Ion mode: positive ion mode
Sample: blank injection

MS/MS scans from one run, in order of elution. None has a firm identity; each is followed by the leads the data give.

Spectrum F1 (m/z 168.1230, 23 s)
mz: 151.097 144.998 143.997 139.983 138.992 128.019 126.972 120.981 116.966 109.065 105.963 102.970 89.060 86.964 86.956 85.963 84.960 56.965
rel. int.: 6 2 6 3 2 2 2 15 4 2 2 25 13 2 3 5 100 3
C6H18NO4+; most likely C6H14O4 as [M+NH4]+. No structure assigned. Some main peaks are unassigned, so the spectrum may be mixed.

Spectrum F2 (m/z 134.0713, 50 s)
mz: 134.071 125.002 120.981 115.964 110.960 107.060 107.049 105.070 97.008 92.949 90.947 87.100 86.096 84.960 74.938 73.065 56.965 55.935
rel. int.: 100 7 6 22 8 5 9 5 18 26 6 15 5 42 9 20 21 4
Best ion formula, uncertain: C7H8N3+. The call may need more than this one scan. Some main peaks are unassigned, so the spectrum may be mixed.

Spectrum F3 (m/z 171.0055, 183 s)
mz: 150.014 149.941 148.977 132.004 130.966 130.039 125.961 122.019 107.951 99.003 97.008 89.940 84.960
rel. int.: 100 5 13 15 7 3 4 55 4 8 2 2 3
Reads as inorganic or metal-containing ion. A better scan would help confirm this. Confidence 0.78.

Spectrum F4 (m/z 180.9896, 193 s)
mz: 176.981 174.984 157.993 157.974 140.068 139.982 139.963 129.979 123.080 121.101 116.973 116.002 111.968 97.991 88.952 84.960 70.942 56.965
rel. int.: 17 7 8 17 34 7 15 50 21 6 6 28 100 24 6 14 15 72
Reads as inorganic or metal-containing ion. Confidence 0.80.

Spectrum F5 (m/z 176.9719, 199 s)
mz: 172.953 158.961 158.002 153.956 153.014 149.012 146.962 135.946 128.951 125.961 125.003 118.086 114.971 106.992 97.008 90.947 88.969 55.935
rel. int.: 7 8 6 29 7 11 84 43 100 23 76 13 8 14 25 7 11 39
Reads as inorganic or metal-containing ion. Confidence 0.80.

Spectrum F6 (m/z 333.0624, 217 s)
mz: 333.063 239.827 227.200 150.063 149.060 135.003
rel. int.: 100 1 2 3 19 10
ion: [C12H14N4NaO4S+ (precursor)] - - - [C9H9O2+] -
[M+Na]+ of C12H14N4O4S, probably Sulfadimethoxine, COc1cc(NS(=O)(=O)c2ccc(N)cc2)nc(OC)n1. Class: Benzene and substituted derivatives. This ion alone may not settle the call. Confidence 0.74.

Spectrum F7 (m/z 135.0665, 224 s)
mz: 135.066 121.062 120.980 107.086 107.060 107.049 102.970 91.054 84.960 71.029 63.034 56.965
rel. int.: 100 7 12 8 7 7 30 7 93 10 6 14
Best ion formula, uncertain: C6H7N4+. The call may need more than this one scan.

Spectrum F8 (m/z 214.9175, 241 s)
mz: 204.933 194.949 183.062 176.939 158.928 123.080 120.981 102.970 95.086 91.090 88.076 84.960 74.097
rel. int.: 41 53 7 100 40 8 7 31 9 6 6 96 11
Reads as inorganic or metal-containing ion. Confidence 0.80.
